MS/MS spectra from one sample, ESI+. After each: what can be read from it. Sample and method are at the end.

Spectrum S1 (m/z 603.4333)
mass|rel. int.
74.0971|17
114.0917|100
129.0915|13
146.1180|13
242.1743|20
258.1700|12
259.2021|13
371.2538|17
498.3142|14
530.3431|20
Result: Fragments with one fitting formula: 146.1180 C7H16NO2+, 129.0915 C7H13O2+, 114.0917 C6H12NO+, 74.0971 C4H12N+. No confident formula. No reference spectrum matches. RT = 330 s

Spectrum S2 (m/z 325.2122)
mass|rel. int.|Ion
96.0814|33|C6H10N+
100.0762|35|C5H10NO+
110.0604|24|C6H8NO+
114.0916|59|C6H12NO+
152.1070|98|C9H14NO+
154.0863|28|C8H12NO2+
176.1074|28|C11H14NO+
194.1177|100|C11H16NO2+
195.1492|17|C11H19N2O+
217.0807|43|
Result: C17H29N2O4+; most likely C17H28N2O4 as [M+H]+. No structure assigned. RT = 330 s.
Possible structures for C17H28N2O4 [M+H]+ (probability): C#CCCC(=O)NCCCCCC(=O)NCCCCCC(=O)O (in silico): 10%; other: 90%

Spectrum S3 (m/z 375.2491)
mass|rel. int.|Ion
57.0706|12|C4H9+
74.0970|100|C4H12N+
100.0761|15|C5H10NO+
114.0916|14|C6H12NO+
173.0950|5|
209.1330|5|
218.1115|16|
218.1367|6|
255.1394|5|
303.3139|5|
Result: Tentative composition C18H35N2O6+. RT = 339 s

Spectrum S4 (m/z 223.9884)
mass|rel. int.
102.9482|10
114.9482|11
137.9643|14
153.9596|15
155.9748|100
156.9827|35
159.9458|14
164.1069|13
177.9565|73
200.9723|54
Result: Likely inorganic or metal-containing ion. RT = 353 s

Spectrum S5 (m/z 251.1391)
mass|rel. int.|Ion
59.0499|4|
69.0705|15|C5H9+
96.0450|6|C5H6NO+
96.0812|100|C6H10N+
97.0652|3|
105.0450|11|C6H5N2+
124.0394|5|C6H6NO2+
129.0907|4|
219.1140|9|C12H15N2O2+ loss of CH4O
251.1377|3|C13H19N2O3+ (precursor)
Result: [M+H]+ of C13H18N2O3; a weak lead is methyl 6-(pyridine-2-carbonylamino)hexanoate, COC(=O)CCCCCNC(=O)c1ccccn1 or something close to it. Class: Pyridines and derivatives. RT = 363 s.
Possible structures for C13H18N2O3 [M+H]+ (probability): methyl 6-(pyridine-2-carbonylamino)hexanoate, COC(=O)CCCCCNC(=O)c1ccccn1: 41%; other: 59%

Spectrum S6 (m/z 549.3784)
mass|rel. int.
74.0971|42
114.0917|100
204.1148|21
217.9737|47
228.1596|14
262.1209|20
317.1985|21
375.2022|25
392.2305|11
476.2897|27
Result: Fragments with one fitting formula: 114.0917 C6H12NO+, 74.0971 C4H12N+. No confident formula. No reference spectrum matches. RT = 363 s

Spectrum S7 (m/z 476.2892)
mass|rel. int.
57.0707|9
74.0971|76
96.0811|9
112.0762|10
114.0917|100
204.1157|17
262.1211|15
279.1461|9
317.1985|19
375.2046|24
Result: Fragments with one fitting formula: 114.0917 C6H12NO+, 112.0762 C6H10NO+, 96.0811 C6H10N+, 74.0971 C4H12N+. No confident formula. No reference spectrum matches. RT = 364 s

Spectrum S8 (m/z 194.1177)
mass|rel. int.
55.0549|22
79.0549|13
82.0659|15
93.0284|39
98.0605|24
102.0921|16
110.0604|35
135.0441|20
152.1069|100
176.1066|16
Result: Neutral losses: H2O to 176.1066, C2H2O to 152.1069, C3H9N to 135.0441. Fragments with one fitting formula: 152.1069 C9H14NO+, 110.0604 C6H8NO+, 98.0605 C5H8NO+, 79.0549 C6H7+. No confident formula. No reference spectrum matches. RT = 366 s

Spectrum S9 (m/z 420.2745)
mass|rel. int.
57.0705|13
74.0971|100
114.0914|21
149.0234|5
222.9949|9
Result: Tentative formulas, best first: C24H38NO5+ (87% of fragment height). Under C24H38NO5+: fragment formulas: 149.0234 C8H5O3+, 114.0914 C6H12NO+, 74.0971 C4H12N+, 57.0705 C4H9+. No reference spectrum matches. RT = 368 s

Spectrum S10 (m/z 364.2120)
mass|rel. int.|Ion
53.0205|6|
57.0706|18|C4H9+
74.0970|100|C4H12N+
96.0811|6|C6H10N+
114.0919|25|C6H12NO+
115.0959|6|
136.1172|6|
218.1268|28|
218.1528|14|
221.8032|6|
Result: Tentative composition C20H30NO5+. RT = 374 s

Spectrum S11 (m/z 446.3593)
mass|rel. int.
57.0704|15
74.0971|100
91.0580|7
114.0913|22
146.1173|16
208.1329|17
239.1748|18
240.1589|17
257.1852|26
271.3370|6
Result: Fragments with one fitting formula: 114.0913 C6H12NO+, 74.0971 C4H12N+, 57.0704 C4H9+. Tentative formulas, best first: C23H48N3O5+ (45% of fragment height). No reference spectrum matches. RT = 376 s

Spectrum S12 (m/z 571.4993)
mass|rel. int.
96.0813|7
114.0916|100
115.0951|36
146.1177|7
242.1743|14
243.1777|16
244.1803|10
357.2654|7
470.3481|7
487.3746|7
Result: Fragments with one fitting formula: 146.1177 C7H16NO2+, 114.0916 C6H12NO+, 96.0813 C6H10N+. No confident formula. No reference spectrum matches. RT = 385 s

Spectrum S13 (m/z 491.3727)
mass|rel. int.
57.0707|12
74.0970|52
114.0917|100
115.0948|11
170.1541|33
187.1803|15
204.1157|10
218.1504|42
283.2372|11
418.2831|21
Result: Fragments with one fitting formula: 170.1541 C10H20NO+, 114.0917 C6H12NO+, 74.0970 C4H12N+. No confident formula. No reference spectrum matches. RT = 389 s

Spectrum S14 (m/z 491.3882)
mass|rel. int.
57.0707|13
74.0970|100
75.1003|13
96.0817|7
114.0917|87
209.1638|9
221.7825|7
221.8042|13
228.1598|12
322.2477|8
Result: Fragments with one fitting formula: 114.0917 C6H12NO+, 74.0970 C4H12N+. No confident formula. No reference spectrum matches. RT = 401 s

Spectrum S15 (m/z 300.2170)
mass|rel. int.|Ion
67.0548|22|C5H7+
109.1015|89|C8H13+
114.0917|100|C6H12NO+
121.1014|8|C9H13+
137.0961|6|C9H13O+
140.1432|9|C9H18N+
146.1175|26|C7H16NO2+
149.9399|7|
166.1225|9|C10H16NO+
199.1327|7|C11H19O3+
Result: C16H30NO4+; most likely C16H29NO4 as [M+H]+. No structure assigned. RT = 402 s

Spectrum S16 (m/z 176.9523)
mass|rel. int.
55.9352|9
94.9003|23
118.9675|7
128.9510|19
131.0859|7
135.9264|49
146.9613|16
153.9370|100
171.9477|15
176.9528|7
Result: Likely inorganic or metal-containing ion. RT = 411 s

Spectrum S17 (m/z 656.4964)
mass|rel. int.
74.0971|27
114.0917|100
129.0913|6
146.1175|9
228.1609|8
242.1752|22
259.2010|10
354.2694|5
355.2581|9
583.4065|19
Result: Fragments with one fitting formula: 146.1175 C7H16NO2+, 129.0913 C7H13O2+, 114.0917 C6H12NO+, 74.0971 C4H12N+. No confident formula. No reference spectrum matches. RT = 412 s

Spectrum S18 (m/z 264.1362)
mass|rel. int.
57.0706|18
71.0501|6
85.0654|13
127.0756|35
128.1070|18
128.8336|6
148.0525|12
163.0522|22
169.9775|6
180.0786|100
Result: Fragments with one fitting formula: 128.1070 C7H14NO+, 127.0756 C7H11O2+, 85.0654 C5H9O+. Tentative formulas, best first: C11H23NO4P+ (75% of fragment height). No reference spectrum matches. RT = 420 s

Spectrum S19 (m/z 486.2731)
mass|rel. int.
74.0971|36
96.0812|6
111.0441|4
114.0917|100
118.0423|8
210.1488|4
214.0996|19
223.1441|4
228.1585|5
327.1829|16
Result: Fragments with one fitting formula: 114.0917 C6H12NO+, 96.0812 C6H10N+, 74.0971 C4H12N+. No confident formula. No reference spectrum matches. RT = 438 s

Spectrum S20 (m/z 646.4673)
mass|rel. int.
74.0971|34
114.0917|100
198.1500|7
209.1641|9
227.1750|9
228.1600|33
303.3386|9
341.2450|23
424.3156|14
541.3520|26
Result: Fragments with one fitting formula: 114.0917 C6H12NO+, 74.0971 C4H12N+. No confident formula. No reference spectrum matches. RT = 438 s

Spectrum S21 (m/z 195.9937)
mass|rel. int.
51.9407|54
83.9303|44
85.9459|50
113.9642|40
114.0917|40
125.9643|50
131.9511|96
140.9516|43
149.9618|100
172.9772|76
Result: Likely inorganic or metal-containing ion. RT = 457 s

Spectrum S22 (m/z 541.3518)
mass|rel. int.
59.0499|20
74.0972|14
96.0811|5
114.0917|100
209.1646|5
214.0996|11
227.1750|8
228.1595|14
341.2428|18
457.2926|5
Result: Fragments with one fitting formula: 114.0917 C6H12NO+, 96.0811 C6H10N+. No confident formula. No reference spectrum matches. RT = 461 s

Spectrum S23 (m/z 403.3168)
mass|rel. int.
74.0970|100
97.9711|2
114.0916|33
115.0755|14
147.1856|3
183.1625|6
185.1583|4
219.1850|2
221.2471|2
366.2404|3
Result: Tentative formulas, best first: C21H43N2O5+ (66% of fragment height). Top candidate: [M+H]+ of C21H42N2O5. Under C21H43N2O5+: fragment formulas: 115.0755 C6H11O2+, 114.0916 C6H12NO+, 74.0970 C4H12N+. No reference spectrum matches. RT = 468 s

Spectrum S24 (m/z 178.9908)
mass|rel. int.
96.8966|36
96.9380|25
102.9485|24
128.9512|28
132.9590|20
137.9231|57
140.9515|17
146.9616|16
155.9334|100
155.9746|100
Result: Likely inorganic or metal-containing ion. RT = 474 s

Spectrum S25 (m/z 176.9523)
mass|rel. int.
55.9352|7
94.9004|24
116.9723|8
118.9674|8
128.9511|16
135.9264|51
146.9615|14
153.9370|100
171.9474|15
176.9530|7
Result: Likely inorganic or metal-containing ion. RT = 476 s

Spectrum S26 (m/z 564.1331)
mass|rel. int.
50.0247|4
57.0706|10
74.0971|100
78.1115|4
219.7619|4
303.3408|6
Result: Fragments with one fitting formula: 74.0971 C4H12N+. Tentative formulas, best first: C29H26NO9S+ (46% of fragment height). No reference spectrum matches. RT = 477 s

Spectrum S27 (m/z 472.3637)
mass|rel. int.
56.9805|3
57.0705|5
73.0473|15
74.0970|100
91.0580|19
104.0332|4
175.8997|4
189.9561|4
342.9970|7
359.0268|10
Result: Fragments with one fitting formula: 74.0970 C4H12N+. Tentative formulas, best first: C26H50NO6+ (36% of fragment height). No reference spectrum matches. RT = 485 s

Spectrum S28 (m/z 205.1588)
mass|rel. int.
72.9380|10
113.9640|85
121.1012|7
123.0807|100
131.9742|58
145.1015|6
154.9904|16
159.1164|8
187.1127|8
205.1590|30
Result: The ion is C14H21O+. A better scan would help confirm this. RT = 569 s

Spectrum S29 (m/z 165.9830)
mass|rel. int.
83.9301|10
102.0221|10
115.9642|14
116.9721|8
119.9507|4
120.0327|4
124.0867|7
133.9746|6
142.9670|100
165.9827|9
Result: Likely inorganic or metal-containing ion. RT = 590 s

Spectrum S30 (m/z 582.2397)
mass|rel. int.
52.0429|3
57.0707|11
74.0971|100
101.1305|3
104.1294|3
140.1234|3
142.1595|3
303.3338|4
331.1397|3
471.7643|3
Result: Fragments with one fitting formula: 74.0971 C4H12N+. Tentative formulas, best first: C24H40NO15+ (42% of fragment height). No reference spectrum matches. RT = 653 s

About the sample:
Source given for the study: environmental samples
Mass spectrometer: Q Exactive
Preparation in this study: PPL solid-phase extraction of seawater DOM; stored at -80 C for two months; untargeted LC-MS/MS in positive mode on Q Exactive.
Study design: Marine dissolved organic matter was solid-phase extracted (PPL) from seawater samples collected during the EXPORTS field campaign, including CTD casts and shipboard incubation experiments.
Sample: method: LC-MS/MS positive mode, Q Exactive; material: seawater dissolved organic matter (PPL extract); setting: shipboard incubation experiment
Title: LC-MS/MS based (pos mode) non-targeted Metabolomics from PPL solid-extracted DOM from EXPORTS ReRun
